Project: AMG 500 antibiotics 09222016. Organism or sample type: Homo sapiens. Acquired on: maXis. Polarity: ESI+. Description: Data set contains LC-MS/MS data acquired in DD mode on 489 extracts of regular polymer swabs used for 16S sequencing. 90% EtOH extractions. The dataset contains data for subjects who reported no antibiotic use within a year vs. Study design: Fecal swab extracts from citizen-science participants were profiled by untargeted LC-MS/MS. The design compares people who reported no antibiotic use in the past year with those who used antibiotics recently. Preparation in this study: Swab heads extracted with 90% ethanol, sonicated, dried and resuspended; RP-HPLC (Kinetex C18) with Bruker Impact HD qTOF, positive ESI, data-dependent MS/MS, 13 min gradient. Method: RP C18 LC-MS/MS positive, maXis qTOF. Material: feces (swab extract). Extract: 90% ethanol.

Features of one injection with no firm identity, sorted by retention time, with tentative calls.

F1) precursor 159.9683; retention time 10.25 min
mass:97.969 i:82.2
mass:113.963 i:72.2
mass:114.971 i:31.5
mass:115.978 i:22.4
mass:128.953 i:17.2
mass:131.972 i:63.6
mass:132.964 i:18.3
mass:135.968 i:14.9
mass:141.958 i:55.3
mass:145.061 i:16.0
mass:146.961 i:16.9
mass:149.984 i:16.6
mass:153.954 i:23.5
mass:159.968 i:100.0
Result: Likely inorganic or metal-containing ion. This scan alone may not settle the call.

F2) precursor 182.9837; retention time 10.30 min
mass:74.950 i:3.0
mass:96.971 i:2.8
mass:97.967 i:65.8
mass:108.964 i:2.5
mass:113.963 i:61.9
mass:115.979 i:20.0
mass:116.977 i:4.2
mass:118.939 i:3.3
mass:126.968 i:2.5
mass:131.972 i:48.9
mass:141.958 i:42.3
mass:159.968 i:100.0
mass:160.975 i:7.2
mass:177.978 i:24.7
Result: Likely inorganic or metal-containing ion.

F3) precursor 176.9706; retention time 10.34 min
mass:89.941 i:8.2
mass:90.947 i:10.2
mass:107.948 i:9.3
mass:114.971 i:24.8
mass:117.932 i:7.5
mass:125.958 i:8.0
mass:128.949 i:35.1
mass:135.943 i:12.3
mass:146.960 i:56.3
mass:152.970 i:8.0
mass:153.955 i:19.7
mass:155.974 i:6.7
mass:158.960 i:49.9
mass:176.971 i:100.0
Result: Likely inorganic or metal-containing ion.

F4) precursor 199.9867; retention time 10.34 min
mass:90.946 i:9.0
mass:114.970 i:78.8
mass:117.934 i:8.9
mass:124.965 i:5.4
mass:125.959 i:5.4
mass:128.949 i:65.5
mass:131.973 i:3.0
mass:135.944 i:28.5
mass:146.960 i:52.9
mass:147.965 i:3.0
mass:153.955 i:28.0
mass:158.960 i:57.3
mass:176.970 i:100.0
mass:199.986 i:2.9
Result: Likely inorganic or metal-containing ion.

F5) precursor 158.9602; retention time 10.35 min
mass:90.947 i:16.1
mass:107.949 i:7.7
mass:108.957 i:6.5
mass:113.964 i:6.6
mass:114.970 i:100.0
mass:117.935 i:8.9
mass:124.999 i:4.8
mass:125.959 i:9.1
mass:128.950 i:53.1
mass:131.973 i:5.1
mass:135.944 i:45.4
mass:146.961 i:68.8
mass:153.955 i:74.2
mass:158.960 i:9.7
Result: Likely inorganic or metal-containing ion.

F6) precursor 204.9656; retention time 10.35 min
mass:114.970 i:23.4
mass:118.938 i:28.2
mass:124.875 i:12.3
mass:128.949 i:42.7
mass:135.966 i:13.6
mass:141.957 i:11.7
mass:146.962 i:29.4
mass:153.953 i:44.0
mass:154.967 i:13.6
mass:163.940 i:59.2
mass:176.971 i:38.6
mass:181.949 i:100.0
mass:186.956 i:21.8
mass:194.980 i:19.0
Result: Likely inorganic or metal-containing ion. This scan alone may not settle the call.

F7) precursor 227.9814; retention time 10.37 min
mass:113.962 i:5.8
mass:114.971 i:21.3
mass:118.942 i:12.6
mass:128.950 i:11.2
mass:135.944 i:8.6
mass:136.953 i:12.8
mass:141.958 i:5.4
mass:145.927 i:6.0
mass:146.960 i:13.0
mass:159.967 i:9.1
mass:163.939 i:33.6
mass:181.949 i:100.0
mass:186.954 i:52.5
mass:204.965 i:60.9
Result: Likely inorganic or metal-containing ion.

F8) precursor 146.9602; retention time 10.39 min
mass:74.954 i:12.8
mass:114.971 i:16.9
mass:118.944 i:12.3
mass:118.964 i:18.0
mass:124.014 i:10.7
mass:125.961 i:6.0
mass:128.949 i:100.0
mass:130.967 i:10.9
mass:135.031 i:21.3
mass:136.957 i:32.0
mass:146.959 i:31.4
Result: Likely inorganic or metal-containing ion.

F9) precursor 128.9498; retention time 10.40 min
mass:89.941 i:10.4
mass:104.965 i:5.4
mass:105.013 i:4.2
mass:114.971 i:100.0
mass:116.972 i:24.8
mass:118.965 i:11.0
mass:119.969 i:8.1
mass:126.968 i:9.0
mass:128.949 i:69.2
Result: Likely inorganic or metal-containing ion.

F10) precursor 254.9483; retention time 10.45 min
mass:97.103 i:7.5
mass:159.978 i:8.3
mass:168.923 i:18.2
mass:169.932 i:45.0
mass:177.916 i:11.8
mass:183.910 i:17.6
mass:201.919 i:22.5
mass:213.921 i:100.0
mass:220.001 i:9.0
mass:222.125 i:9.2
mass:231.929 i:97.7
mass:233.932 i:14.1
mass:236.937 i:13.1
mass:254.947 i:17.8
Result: Likely inorganic or metal-containing ion.

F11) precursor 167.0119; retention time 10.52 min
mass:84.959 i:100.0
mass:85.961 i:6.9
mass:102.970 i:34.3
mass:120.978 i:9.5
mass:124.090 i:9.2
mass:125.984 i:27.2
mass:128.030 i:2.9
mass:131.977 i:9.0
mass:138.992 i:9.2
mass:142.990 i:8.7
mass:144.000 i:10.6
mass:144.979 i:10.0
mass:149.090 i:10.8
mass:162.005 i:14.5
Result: Likely inorganic or metal-containing ion.

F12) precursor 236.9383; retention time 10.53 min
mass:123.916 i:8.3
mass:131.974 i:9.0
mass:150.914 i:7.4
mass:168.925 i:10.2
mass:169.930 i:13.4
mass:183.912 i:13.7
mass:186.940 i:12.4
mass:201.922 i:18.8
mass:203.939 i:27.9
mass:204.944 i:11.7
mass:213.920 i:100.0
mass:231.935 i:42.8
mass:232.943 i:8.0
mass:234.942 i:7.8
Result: Likely inorganic or metal-containing ion.

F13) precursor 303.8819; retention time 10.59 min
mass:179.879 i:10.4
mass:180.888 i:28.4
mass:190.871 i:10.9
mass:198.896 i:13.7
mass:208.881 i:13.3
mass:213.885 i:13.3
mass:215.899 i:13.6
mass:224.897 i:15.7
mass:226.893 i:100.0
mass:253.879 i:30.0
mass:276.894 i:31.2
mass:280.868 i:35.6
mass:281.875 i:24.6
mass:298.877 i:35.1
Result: Likely inorganic or metal-containing ion.

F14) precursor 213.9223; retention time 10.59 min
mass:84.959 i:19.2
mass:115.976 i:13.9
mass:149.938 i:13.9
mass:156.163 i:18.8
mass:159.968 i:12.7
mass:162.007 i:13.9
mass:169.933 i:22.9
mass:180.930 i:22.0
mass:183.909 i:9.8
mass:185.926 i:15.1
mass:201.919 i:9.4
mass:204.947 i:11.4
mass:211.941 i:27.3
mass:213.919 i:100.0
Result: Mass differences fit CO to 185.926, CO2 to 169.933.

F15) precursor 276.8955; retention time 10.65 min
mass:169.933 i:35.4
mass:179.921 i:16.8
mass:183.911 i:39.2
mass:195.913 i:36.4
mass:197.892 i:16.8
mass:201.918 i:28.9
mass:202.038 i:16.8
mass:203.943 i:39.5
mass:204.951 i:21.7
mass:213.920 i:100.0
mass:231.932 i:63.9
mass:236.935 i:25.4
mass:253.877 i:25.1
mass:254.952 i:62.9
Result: Likely inorganic or metal-containing ion. This scan alone may not settle the call.

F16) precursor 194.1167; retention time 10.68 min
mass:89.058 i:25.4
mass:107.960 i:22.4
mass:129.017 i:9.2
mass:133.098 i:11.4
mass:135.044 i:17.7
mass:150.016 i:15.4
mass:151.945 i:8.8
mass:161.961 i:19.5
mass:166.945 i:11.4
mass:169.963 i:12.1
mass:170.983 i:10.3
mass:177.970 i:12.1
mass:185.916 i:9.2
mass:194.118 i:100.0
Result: Best ion formula, uncertain: C11H16NO2+. This scan alone may not settle the call.

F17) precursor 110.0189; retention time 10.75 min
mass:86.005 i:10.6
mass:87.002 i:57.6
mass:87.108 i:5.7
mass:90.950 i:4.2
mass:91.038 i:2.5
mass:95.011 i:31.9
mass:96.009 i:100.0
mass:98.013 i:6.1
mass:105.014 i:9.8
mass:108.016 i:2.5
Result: Reads as magnesium adduct ion (MgC2H7O2Na+). This scan alone may not settle the call.

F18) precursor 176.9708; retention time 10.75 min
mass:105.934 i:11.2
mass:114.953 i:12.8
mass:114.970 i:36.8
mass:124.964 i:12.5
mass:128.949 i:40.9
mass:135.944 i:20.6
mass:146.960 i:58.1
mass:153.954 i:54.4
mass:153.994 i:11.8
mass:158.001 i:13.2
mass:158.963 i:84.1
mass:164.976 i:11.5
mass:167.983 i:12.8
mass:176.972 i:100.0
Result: Likely inorganic or metal-containing ion.

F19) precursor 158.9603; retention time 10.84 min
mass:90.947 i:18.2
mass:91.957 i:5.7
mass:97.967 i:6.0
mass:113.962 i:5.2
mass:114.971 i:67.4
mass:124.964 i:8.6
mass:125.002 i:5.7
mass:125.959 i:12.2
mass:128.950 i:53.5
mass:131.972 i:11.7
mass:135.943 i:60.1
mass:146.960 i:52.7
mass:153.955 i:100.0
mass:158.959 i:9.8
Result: Likely inorganic or metal-containing ion.

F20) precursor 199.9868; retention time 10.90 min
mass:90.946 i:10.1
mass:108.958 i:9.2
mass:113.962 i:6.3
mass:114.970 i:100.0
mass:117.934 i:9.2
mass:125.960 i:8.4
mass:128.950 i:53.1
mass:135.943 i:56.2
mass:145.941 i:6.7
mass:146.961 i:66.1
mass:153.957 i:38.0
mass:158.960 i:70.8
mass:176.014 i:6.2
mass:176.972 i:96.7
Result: Likely inorganic or metal-containing ion.

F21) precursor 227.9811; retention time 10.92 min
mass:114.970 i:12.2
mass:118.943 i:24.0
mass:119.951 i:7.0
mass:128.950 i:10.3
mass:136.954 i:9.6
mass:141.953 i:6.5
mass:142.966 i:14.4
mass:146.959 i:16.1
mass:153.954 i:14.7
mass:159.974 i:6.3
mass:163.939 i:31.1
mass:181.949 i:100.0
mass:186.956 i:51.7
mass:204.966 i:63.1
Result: Likely inorganic or metal-containing ion.

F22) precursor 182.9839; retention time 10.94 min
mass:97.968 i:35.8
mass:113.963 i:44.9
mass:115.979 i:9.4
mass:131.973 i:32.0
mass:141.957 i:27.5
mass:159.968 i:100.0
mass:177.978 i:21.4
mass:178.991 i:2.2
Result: Likely inorganic or metal-containing ion.

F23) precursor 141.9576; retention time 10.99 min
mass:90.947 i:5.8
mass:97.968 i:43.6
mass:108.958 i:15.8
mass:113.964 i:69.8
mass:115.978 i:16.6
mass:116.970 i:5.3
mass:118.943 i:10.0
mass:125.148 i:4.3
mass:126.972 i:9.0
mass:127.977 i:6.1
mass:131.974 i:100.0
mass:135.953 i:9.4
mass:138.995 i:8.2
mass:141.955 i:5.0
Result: Likely inorganic or metal-containing ion.

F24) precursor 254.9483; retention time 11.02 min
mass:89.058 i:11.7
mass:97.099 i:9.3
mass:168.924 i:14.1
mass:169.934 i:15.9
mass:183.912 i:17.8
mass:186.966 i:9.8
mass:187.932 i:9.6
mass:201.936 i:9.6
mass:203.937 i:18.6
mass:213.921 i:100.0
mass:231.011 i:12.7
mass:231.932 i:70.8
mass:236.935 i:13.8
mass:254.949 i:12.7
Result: Best ion formula, uncertain: C7H6Cl3N2O2+. This scan alone may not settle the call.

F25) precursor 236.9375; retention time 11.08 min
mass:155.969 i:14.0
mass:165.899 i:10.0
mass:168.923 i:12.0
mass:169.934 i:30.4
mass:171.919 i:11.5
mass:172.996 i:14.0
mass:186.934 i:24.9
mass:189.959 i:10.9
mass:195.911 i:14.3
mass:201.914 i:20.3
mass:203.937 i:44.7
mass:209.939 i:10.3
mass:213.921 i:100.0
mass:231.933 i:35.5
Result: Likely inorganic or metal-containing ion.

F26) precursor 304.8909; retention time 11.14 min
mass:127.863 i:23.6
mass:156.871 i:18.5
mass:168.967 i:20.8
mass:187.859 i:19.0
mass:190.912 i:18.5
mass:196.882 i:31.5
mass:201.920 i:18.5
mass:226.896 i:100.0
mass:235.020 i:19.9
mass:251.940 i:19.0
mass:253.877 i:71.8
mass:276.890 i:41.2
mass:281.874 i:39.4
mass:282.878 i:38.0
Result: Likely inorganic or metal-containing ion. This scan alone may not settle the call.

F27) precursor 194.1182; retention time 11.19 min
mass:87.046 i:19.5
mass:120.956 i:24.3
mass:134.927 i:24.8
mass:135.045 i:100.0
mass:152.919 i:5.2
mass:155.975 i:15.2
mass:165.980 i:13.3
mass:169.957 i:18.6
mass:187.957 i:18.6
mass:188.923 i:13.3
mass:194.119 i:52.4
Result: Best ion formula, uncertain: C11H16NO2+.

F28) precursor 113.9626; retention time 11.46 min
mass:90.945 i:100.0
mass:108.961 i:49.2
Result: Reads as iron adduct ion (FeC2H4NO+). This scan alone may not settle the call.

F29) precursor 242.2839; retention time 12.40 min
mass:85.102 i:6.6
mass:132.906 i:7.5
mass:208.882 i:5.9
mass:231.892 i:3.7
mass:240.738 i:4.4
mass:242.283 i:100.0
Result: Ion formula C16H36N+; adduct and structure open.
